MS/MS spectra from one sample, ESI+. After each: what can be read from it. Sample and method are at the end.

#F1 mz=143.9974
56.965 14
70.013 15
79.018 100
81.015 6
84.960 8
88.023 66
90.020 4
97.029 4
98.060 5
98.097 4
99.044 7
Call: Small ions: 79.018 C5H3O+. No formula scored well. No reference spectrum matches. Eluted at 3.9 min.

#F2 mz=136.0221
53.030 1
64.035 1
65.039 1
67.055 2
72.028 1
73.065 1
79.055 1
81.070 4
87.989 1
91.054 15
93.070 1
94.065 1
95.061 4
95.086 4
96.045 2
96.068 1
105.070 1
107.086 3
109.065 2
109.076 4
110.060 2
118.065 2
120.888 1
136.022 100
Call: No formula scored well. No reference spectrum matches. Eluted at 3.8 min.

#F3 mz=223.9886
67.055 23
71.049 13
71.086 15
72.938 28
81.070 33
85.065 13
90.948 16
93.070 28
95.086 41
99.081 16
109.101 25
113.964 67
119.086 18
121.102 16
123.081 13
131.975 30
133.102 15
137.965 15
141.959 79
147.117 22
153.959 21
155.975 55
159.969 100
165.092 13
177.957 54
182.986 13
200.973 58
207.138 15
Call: Likely inorganic or metal-containing ion. A better scan would help confirm this. Eluted at 3.9 min.

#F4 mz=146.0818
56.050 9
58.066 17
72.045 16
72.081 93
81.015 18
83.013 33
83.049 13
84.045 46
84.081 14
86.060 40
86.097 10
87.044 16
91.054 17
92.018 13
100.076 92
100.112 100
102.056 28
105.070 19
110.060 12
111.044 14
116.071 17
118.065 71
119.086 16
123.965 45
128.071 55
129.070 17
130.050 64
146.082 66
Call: Likely formula C6H11NO3 ([M+H]+, ion C6H12NO3+). Eluted at 3.9 min.
Peak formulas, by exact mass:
  146.082 = precursor
  130.050 = C5H8NO3+ (loss of CH4)
  128.071 = C6H10NO2+ (loss of H2O)
  116.071 = C5H10NO2+ (loss of CH2O)
  111.044 = C6H7O2+ (loss of H2O + NH3)
  110.060 = C6H8NO+ (loss of 2 H2O)
  102.056 = C4H8NO2+ (loss of C2H4O)
  100.076 = C5H10NO+ (loss of CH2O2)
  87.044 = C4H7O2+ (loss of C2H5NO)
  86.060 = C4H8NO+ (loss of C2H4O2)
  84.081 = C5H10N+ (loss of CH2O3)
  84.045 = C4H6NO+ (loss of C2H6O2)
  83.049 = C5H7O+ (loss of CH5NO2)
  83.013 = C4H3O2+ (loss of C2H9NO)
  72.081 = C4H10N+ (loss of C2H2O3)
  72.045 = C3H6NO+ (loss of C3H6O2)
  58.066 = C3H8N+ (loss of C3H4O3)
  56.050 = C3H6N+ (loss of C3H6O3)

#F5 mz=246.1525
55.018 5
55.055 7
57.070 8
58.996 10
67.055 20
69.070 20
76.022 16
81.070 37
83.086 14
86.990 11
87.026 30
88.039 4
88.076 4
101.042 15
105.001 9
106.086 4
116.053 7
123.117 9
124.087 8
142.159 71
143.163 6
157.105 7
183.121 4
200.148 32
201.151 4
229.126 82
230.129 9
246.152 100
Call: [M+H]+ of C12H23NO2S, probably 2-octyl-1,3-thiazolidine-4-carboxylic acid, CCCCCCCCC1NC(C(=O)O)CS1. Class: Carboxylic acids and derivatives. Eluted at 3.7 min.
Ranked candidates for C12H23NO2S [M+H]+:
  2-octyl-1,3-thiazolidine-4-carboxylic acid, CCCCCCCCC1NC(C(=O)O)CS1: 70%
  other: 30%
Peak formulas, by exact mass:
  246.152 = precursor
  229.126 = C12H21O2S+ (loss of NH3)
  200.148 = C11H22NS+ (loss of CH2O2)
  183.121 = C11H19S+ (loss of CH5NO2)
  157.105 = C9H17S+ (loss of C3H7NO2)
  142.159 = C9H20N+
  123.117 = C9H15+
  116.053 = C5H10NS+
  106.086 = C4H12NO2+
  105.001 = C3H5O2S+
  101.042 = C5H9S+
  88.076 = C4H10NO+
  88.039 = C3H6NO2+
  87.026 = C4H7S+
  86.990 = C3H3OS+
  83.086 = C6H11+
  81.070 = C6H9+
  76.022 = C2H6NS+
  69.070 = C5H9+
  67.055 = C5H7+
  58.996 = C2H3S+
  57.070 = C4H9+
  55.055 = C4H7+
  55.018 = C3H3O+

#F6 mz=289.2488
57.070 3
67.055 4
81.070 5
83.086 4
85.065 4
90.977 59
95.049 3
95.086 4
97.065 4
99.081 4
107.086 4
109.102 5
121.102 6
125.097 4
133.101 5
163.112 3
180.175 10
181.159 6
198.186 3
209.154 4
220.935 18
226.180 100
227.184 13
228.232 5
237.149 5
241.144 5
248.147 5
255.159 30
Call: Small ions: 109.102 C8H13+, 81.070 C6H9+. No formula scored well. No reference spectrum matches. Eluted at 3.7 min.

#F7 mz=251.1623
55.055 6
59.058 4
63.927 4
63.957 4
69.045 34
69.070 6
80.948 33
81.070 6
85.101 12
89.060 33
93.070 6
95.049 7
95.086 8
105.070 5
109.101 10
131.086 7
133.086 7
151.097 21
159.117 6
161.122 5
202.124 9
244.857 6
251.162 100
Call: Small ions: 151.097 C6H15O4+, 133.086 C6H13O3+, 109.101 C8H13+, 95.086 C7H11+, 95.049 C6H7O+, 93.070 C7H9+, 89.060 C4H9O2+, 85.101 C6H13+, 81.070 C6H9+, 69.070 C5H9+, 55.055 C4H7+. No formula scored well. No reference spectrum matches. Eluted at 3.9 min.

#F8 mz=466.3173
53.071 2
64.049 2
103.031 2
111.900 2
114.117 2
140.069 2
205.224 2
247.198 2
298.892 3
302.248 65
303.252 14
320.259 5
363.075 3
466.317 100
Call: Tentative composition C26H44NO6+. A better scan would help confirm this. Eluted at 3.9 min.
Peak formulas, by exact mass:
  466.317 = precursor
  320.259 = C20H34NO2+
  302.248 = C20H32NO+

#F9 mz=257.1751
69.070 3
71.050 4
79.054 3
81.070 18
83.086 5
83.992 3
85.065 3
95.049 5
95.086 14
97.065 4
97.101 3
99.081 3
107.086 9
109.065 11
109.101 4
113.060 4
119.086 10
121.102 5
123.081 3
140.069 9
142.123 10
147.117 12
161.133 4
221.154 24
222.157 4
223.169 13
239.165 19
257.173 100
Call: Mass differences fit H2O to 239.165, 2 H2O to 221.154. Small ions: 123.081 C8H11O+, 121.102 C9H13+, 113.060 C6H9O2+, 109.101 C8H13+, 109.065 C7H9O+, 107.086 C8H11+, 99.081 C6H11O+, 97.101 C7H13+, 97.065 C6H9O+, 95.086 C7H11+, 95.049 C6H7O+, 85.065 C5H9O+, 83.086 C6H11+, 81.070 C6H9+, 79.054 C6H7+, 71.050 C4H7O+, 69.070 C5H9+. No formula scored well. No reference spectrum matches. Eluted at 3.7 min.

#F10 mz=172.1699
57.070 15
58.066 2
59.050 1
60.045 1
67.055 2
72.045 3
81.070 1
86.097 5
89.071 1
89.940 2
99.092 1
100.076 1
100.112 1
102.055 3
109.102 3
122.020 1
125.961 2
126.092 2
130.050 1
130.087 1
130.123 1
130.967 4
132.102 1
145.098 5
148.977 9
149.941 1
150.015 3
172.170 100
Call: Likely formula C10H21NO ([M+H]+, ion C10H22NO+). Eluted at 3.9 min.
Ranked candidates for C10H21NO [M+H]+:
  N,N-Dimethyloctanamide, CCCCCCCC(=O)N(C)C: 26%
  other: 74%
Peak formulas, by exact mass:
  172.170 = precursor
  130.123 = C7H16NO+ (loss of C3H6)
  109.102 = C8H13+ (loss of C2H9NO)
  100.112 = C6H14N+ (loss of C4H8O)
  100.076 = C5H10NO+ (loss of C5H12)
  86.097 = C5H12N+ (loss of C5H10O)
  81.070 = C6H9+ (loss of C4H13NO)
  72.045 = C3H6NO+
  67.055 = C5H7+
  60.045 = C2H6NO+
  59.050 = C3H7O+
  58.066 = C3H8N+
  57.070 = C4H9+

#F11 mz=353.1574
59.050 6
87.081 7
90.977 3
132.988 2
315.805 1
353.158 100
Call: Tentative composition C16H26NaO7+. Eluted at 3.7 min.
Ranked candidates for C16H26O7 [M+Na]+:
  C=C(CC(=O)OCCCOCC)C(=O)OCC(=O)OC(C)(C)C: 11%
  other: 89%
Peak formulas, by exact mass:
  353.158 = precursor
  87.081 = C5H11O+
  59.050 = C3H7O+

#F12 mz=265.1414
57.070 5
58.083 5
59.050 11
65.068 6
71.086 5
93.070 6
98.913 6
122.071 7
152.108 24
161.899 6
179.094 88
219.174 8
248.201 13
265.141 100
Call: The ion is C13H22NaO4+. Another ion of the same compound would help confirm this. Eluted at 3.9 min.

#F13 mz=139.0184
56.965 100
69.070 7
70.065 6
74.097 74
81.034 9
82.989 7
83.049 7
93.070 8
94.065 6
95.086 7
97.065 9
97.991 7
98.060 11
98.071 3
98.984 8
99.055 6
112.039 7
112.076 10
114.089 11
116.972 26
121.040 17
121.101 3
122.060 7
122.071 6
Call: No formula scored well. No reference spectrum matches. Eluted at 3.8 min.

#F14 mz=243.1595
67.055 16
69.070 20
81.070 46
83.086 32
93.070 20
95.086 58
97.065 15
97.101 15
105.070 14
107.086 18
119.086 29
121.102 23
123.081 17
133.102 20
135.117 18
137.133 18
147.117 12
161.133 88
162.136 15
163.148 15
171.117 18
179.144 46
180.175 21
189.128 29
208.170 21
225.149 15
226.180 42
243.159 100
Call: Likely formula C13H22O4 ([M+H]+, ion C13H23O4+). Class: Fatty Acyls. Eluted at 3.8 min.
Peak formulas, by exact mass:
  243.159 = precursor
  225.149 = C13H21O3+ (loss of H2O)
  189.128 = C13H17O+ (loss of 3 H2O)
  179.144 = C12H19O+ (loss of CH2O2 + H2O)
  171.117 = C13H15+ (loss of H8O4)
  163.148 = C12H19+ (loss of CH4O4)
  161.133 = C12H17+ (loss of CH6O4)
  147.117 = C11H15+ (loss of C2H8O4)
  137.133 = C10H17+
  135.117 = C10H15+
  133.102 = C10H13+
  123.081 = C8H11O+
  121.102 = C9H13+
  119.086 = C9H11+
  107.086 = C8H11+
  105.070 = C8H9+
  97.101 = C7H13+
  97.065 = C6H9O+
  95.086 = C7H11+
  93.070 = C7H9+
  83.086 = C6H11+
  81.070 = C6H9+
  69.070 = C5H9+
  67.055 = C5H7+

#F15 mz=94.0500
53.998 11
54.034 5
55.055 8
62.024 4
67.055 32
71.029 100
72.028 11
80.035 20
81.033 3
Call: No formula scored well. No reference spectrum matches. Eluted at 3.7 min.

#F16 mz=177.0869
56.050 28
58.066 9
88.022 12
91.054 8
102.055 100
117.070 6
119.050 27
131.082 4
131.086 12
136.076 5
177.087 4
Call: [M+H]+ of C6H12N2O4; best candidate, uncertain: Ethylenediaminediacetic acid, O=C(O)CNCCNCC(=O)O. Class: Carboxylic acids and derivatives. A better scan would help confirm this. Eluted at 3.7 min.
Ranked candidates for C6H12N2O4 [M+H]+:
  Ethylenediaminediacetic acid, O=C(O)CNCCNCC(=O)O: 55%
  2-amino-3-(carboxymethylamino)butanoic acid, CC(NCC(=O)O)C(N)C(=O)O: 9%
  2-amino-4-(2-aminoacetyl)oxybutanoic acid, NCC(=O)OCCC(N)C(=O)O: 5%
  other: 31%
Peak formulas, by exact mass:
  177.087 = precursor
  131.082 = C5H11N2O2+ (loss of CH2O2)
  102.055 = C4H8NO2+ (loss of C2H5NO2)
  58.066 = C3H8N+
  56.050 = C3H6N+

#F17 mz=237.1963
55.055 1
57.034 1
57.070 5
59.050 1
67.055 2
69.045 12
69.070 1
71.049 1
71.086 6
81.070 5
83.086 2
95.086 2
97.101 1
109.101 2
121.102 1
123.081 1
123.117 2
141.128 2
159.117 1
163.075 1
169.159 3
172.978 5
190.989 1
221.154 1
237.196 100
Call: Likely formula C14H24N2O ([M+H]+, ion C14H25N2O+). Class: Azoles. Eluted at 3.8 min.
Ranked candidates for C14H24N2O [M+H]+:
  CCCCCCCCC(=O)CCn1ccnc1 (in silico): 22%
  other: 78%
Peak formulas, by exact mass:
  237.196 = precursor
  169.159 = C11H21O+ (loss of C3H4N2)
  159.117 = C12H15+ (loss of C2H10N2O)
  141.128 = C9H17O+ (loss of C5H8N2)
  123.117 = C9H15+
  123.081 = C8H11O+
  121.102 = C9H13+
  109.101 = C8H13+
  97.101 = C7H13+
  95.086 = C7H11+
  83.086 = C6H11+
  81.070 = C6H9+
  71.086 = C5H11+
  69.070 = C5H9+
  69.045 = C3H5N2+
  67.055 = C5H7+
  59.050 = C3H7O+
  57.070 = C4H9+
  57.034 = C3H5O+
  55.055 = C4H7+

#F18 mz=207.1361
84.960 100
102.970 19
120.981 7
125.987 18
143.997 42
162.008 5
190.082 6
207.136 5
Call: Tentative composition C11H20NaO2+. Another ion of the same compound would help confirm this. Much of the strong signal is not assigned to this ion. Eluted at 3.7 min.

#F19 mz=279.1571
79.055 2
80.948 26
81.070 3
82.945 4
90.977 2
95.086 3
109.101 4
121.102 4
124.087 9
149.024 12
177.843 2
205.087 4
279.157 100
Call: The ion is C14H24NaO4+. Another ion of the same compound would help confirm this. Eluted at 3.7 min.

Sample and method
Source: Mus musculus
Acquired on: Q Exactive
Study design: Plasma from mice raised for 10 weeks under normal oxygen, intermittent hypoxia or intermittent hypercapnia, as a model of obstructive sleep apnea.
Sample: time: 10 weeks; material: blood plasma
Study: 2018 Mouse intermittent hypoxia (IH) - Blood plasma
